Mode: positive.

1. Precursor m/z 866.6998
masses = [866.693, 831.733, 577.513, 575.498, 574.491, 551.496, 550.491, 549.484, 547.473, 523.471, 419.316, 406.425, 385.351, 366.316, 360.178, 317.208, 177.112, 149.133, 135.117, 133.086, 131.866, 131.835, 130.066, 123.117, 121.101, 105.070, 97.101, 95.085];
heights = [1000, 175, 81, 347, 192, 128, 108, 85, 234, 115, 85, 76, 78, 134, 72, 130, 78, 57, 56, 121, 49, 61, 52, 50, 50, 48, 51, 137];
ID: Small ions: 149.133 C11H17+, 135.117 C10H15+, 130.066 C9H8N+, 123.117 C9H15+, 121.101 C9H13+, 105.070 C8H9+, 97.101 C7H13+, 95.085 C7H11+. Possible markers: 130.066 (indole methylene). Formula: undetermined. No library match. The spectrum may be mixed. Retention time: 10.3 min. CE 35.

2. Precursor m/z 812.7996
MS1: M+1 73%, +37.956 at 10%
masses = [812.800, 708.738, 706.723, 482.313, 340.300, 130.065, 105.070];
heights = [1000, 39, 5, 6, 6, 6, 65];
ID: Small ions: 130.065 C9H8N+, 105.070 C8H9+. Formula: undetermined. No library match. Retention time: 10.3 min. CE 35.

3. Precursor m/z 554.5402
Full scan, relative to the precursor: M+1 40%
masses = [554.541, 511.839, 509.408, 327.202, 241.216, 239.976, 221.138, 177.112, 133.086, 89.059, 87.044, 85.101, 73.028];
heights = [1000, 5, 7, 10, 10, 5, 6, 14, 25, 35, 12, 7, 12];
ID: Small ions: 89.059 C4H9O2+, 87.044 C4H7O2+, 85.101 C6H13+, 73.028 C3H5O2+. Possible markers: 89.059 (polyethylene glycol unit). Formula: undetermined. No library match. Retention time: 10.4 min. CE 35.

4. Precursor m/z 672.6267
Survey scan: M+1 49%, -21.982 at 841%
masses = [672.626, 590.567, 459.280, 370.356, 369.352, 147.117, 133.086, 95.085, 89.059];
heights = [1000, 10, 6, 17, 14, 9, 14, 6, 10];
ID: Tentatively the lipid Cer 42:1;O2 (C42H83NO3, [M+Na]+). Another ion of the same compound would help confirm this. Retention time: 10.5 min. CE 35.
Fragment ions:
672.626 C42H83NNaO3+ (precursor)
369.352 C27H45+
147.117 C11H15+
95.085 C7H11+

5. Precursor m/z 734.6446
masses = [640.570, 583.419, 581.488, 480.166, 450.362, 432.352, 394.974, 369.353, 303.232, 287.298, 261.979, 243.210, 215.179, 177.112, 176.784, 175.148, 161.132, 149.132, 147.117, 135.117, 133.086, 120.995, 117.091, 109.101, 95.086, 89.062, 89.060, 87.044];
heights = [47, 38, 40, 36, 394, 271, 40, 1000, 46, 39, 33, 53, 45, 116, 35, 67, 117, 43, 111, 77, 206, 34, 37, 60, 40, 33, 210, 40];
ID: Likely formula C49H80O3 ([M+NH4]+, ion C49H84NO3+). The spectrum may be mixed. Retention time: 10.5 min. CE 35.
Ranked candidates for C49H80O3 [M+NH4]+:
CCCCCc1oc(C=CCCCCCCCCC(=O)OC2CCC3(C)C(=CCC4C3CCC3(C)C(C(C)CCCC(C)C)CCC43)C2)c(C)c1C, p=0.36
other, p=0.64
Fragment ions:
369.353 C27H45+
303.232 C20H31O2+
243.210 C18H27+
215.179 C16H23+
175.148 C13H19+
161.132 C12H17+
149.132 C11H17+
147.117 C11H15+
135.117 C10H15+
109.101 C8H13+
87.044 C4H7O2+

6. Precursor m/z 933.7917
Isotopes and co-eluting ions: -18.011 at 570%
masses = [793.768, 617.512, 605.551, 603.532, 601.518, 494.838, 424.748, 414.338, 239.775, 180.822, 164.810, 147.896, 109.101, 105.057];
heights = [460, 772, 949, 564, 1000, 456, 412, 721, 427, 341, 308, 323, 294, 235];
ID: Tentative composition C57H106NO8+. The selected precursor is its M+1 isotope peak. Retention time: 10.6 min. CE 35.

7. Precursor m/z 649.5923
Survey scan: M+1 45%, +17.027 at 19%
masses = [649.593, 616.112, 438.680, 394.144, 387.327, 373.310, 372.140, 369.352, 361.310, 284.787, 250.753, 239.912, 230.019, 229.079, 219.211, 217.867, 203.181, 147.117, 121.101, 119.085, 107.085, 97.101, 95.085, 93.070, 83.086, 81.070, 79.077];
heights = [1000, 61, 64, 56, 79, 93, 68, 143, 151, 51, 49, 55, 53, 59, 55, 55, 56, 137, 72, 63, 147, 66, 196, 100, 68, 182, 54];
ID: Tentative composition C45H77O2+. Class: Steroids and steroid derivatives. Retention time: 10.9 min. CE 35.
Fragment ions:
649.593 C45H77O2+ (precursor)
387.327 C26H43O2+
373.310 C25H41O2+
369.352 C27H45+
361.310 C24H41O2+
219.211 C16H27+
147.117 C11H15+
121.101 C9H13+
119.085 C9H11+
107.085 C8H11+
97.101 C7H13+
95.085 C7H11+
93.070 C7H9+
83.086 C6H11+
81.070 C6H9+

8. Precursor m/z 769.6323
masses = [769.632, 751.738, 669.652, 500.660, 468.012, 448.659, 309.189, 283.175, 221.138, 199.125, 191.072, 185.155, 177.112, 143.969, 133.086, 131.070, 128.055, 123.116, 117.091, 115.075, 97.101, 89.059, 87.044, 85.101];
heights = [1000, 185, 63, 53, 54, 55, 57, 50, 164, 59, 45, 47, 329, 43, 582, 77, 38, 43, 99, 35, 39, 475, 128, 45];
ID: Tentative composition C47H86NaO6+. The spectrum may be mixed. Retention time: 11.0 min. CE 35.
Fragment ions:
769.632 C47H86NaO6+ (precursor)
131.070 C6H11O3+
123.116 C9H15+
117.091 C6H13O2+
115.075 C6H11O2+
97.101 C7H13+
87.044 C4H7O2+
85.101 C6H13+

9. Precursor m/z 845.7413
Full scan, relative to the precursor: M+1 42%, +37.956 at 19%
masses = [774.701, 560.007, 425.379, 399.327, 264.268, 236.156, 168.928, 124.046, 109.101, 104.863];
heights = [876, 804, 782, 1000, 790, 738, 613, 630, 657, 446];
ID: The ion is C53H98NO6+. The selected precursor is its M+1 isotope peak. Retention time: 11.1 min. CE 35.

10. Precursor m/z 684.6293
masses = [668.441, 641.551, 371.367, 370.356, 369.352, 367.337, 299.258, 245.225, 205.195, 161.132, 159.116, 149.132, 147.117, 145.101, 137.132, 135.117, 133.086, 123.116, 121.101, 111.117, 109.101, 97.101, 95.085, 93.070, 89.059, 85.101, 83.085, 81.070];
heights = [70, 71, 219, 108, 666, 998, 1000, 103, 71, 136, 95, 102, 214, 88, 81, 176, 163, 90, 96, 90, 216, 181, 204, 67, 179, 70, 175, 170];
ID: Tentative composition C45H82NO3+. The spectrum may be mixed. Retention time: 11.2 min. CE 35.
Fragment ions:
371.367 C27H47+
369.352 C27H45+
367.337 C27H43+
299.258 C18H35O3+
245.225 C18H29+
205.195 C15H25+
161.132 C12H17+
159.116 C12H15+
149.132 C11H17+
147.117 C11H15+
145.101 C11H13+
137.132 C10H17+
135.117 C10H15+
123.116 C9H15+
121.101 C9H13+
111.117 C8H15+
109.101 C8H13+
97.101 C7H13+
95.085 C7H11+
93.070 C7H9+
85.101 C6H13+
83.085 C6H11+
81.070 C6H9+

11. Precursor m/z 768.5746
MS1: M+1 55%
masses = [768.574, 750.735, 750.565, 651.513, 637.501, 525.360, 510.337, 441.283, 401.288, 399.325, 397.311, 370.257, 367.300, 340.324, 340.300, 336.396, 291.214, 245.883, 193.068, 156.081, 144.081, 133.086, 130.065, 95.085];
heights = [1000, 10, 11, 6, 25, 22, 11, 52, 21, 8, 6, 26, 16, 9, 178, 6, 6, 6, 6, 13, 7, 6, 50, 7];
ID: Small ions: 156.081 C11H10N+, 130.065 C9H8N+. Possible markers: 130.065 (indole methylene). Formula: undetermined. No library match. Retention time: 11.2 min. CE 35.

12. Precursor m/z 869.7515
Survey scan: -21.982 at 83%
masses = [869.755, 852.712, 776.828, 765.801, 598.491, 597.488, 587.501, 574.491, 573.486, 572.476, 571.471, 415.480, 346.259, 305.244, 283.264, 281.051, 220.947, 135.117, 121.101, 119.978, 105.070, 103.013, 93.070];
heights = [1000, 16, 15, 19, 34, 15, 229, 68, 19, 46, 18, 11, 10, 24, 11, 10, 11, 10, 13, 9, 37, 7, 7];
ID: Small ions: 121.101 C9H13+, 105.070 C8H9+. Formula: undetermined. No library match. Retention time: 11.3 min. CE 35.

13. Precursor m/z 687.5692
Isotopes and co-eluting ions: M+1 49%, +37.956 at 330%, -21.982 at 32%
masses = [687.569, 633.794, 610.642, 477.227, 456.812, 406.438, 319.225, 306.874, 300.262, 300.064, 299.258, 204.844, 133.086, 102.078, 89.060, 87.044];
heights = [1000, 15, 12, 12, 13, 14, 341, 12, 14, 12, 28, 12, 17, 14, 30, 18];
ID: Probably CE 18:2;O, C45H76O3, as [M+Na]+. Another ion of the same compound would help confirm this. Retention time: 11.3 min. CE 35.
Fragment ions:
687.569 C45H76NaO3+ (precursor)
319.225 C18H32NaO3+
299.258 C18H35O3+
87.044 C4H7O2+

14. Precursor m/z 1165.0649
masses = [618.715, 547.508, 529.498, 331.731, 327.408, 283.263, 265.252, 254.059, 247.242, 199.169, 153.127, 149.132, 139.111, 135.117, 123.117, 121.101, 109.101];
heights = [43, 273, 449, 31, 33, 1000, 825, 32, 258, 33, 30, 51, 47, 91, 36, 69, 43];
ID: Small ions: 149.132 C11H17+, 135.117 C10H15+, 121.101 C9H13+. Formula: undetermined. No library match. Retention time: 11.3 min. CE 35.

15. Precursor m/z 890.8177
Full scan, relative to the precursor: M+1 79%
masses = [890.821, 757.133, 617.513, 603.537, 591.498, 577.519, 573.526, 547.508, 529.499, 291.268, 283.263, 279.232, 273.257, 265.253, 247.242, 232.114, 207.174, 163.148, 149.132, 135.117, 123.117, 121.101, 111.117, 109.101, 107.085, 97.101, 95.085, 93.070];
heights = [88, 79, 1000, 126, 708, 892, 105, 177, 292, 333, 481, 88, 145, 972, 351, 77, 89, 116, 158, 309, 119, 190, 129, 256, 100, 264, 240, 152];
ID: Tentative composition C56H108NO6+. Retention time: 11.4 min. CE 35.
Fragment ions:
890.821 C56H108NO6+ (precursor)
591.498 C37H67O5+
577.519 C37H69O4+
573.526 C38H69O3+
547.508 C36H67O3+
529.499 C36H65O2+
291.268 C20H35O+
283.263 C18H35O2+
279.232 C18H31O2+
273.257 C20H33+
265.253 C18H33O+
247.242 C18H31+
207.174 C14H23O+
163.148 C12H19+
149.132 C11H17+
135.117 C10H15+
123.117 C9H15+
121.101 C9H13+
111.117 C8H15+
109.101 C8H13+
107.085 C8H11+
97.101 C7H13+
95.085 C7H11+
93.070 C7H9+

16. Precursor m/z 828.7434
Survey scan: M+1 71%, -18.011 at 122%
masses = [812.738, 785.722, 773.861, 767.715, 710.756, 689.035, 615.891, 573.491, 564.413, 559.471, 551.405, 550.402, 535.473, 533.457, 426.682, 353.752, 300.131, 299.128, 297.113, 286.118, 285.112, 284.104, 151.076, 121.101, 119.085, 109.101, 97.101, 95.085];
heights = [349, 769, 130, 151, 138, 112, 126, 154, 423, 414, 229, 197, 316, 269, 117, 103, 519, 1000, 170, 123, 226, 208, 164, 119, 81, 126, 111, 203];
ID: Tentative composition C53H98NO5+. Retention time: 11.4 min. CE 35.

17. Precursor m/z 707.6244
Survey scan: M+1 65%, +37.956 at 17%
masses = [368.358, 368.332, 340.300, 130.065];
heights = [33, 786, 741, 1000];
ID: Small ions: 130.065 C9H8N+. Possible markers: 130.065 (indole methylene). Candidate ion formulas, none certain: C50H79N2+ (score 0.28, explains 77%). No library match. Retention time: 11.8 min. CE 35.

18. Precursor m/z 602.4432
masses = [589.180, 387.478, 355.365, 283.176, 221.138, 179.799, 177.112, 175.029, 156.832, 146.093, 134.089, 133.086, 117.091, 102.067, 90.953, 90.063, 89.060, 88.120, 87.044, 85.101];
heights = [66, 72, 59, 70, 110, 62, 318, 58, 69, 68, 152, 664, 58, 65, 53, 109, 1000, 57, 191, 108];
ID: Small ions: 117.091 C6H13O2+, 89.060 C4H9O2+, 87.044 C4H7O2+, 85.101 C6H13+. Possible markers: 89.060 (polyethylene glycol unit). Formula: undetermined. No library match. The spectrum may be mixed. Retention time: 12.1 min. CE 35.

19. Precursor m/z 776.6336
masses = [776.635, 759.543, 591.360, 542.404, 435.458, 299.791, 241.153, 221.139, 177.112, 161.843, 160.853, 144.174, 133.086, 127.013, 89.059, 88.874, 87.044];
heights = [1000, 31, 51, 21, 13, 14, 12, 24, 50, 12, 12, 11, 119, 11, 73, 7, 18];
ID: Small ions: 144.174 C9H22N+, 89.059 C4H9O2+, 87.044 C4H7O2+. Possible markers: 89.059 (polyethylene glycol unit). Formula: undetermined. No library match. The spectrum may be mixed. Retention time: 12.4 min. CE 35.

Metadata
Source: Homo sapiens
MS platform: Obitrap ID-X Tribrid
Sample: material: tibial bone; method: reversed-phase C18, positive ESI, lipidomics; clinical group: deceased body donor; time: 834 days post-mortem; decomposition stage: Skeletonised
Data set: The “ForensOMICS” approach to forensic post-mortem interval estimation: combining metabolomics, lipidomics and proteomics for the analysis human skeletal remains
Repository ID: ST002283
